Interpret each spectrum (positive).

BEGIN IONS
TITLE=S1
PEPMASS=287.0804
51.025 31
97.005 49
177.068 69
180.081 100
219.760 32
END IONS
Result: Best ion formula, uncertain: C9H21O6P2+. This scan alone may not settle the call. Elutes at 7.9 min. Collision energy 50.

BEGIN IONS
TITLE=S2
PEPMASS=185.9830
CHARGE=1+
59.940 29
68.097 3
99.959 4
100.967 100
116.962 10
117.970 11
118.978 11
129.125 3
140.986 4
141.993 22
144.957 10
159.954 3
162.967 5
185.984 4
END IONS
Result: Reads as inorganic or metal-containing ion. Estimated probability 0.80. Elutes at 7.9 min. Collision energy 50.

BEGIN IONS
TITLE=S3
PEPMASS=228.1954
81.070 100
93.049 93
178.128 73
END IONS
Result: Ion formula C13H26NO2+; adduct and structure open. The spectrum may be mixed. Elutes at 7.9 min. Collision energy 50.

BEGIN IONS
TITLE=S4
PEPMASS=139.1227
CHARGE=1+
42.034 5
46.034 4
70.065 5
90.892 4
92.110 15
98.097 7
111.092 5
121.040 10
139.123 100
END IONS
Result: Ion formula C8H15N2+; adduct and structure open. Elutes at 7.9 min. Collision energy 50.

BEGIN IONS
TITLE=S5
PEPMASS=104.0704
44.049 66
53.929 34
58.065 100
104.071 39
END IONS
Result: Likely formula C4H9NO2 ([M+H]+, ion C4H10NO2+). Likely class: Carboxylic acids and derivatives. Estimated probability 0.73. Elutes at 7.9 min. Collision energy 50.
Peaks:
104.071 precursor
58.065 C3H8N+ loss of CH2O2
44.049 C2H6N+ loss of C2H4O2
Structure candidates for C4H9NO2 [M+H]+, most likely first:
N-Ethylglycine, CCNCC(=O)O: 25%
Dimethylglycine, CN(C)CC(=O)O: 6%
3-amino-1-hydroxybutan-2-one, CC(N)C(=O)CO: 4%
Methyl L-alaninate, COC(=O)C(C)N: 4%
other: 61%

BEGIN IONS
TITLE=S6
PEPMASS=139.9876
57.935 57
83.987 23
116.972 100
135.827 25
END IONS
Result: Reads as inorganic or metal-containing ion. Estimated probability 0.65. Elutes at 7.9 min. Collision energy 50.

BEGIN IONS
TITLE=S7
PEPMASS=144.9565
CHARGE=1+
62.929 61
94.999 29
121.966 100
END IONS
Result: Reads as inorganic or metal-containing ion. Estimated probability 0.80. Elutes at 7.9 min. Collision energy 50.

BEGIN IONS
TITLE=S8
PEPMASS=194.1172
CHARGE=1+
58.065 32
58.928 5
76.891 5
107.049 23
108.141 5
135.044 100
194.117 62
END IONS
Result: Precursor loses C3H9N to 135.044. Elutes at 7.9 min. Collision energy 50.

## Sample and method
Instrument: Thermo Orbitrap Exploris 240
Run type: blank
Study: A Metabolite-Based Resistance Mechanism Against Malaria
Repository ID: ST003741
